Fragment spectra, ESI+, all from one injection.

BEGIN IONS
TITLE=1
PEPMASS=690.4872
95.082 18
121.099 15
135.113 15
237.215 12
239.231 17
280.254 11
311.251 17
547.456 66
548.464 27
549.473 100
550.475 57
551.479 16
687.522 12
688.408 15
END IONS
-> No confident formula. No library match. Observed at 9.9 min.

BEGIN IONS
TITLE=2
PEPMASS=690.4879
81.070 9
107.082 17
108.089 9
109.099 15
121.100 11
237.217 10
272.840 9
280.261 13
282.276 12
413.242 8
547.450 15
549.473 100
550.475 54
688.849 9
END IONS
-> By mass alone: 81.070 C6H9+. No confident formula. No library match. Observed at 10.3 min.

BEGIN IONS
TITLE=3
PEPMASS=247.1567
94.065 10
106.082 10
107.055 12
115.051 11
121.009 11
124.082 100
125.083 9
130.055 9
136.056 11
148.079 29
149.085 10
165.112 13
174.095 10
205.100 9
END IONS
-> Possibly a dimer of the ion at 124.082. By mass alone: 94.065 C6H8N+. No confident formula. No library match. Observed at 10.2 min.

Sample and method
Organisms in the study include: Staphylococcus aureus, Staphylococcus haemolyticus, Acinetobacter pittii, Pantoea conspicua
MS platform: maXis
Extract: 50% methanol
Method: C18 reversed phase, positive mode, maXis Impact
Material: bacterial isolate extract
Study: Metabolome vs Metagenome Project
Keywords: Bacteria, ISS
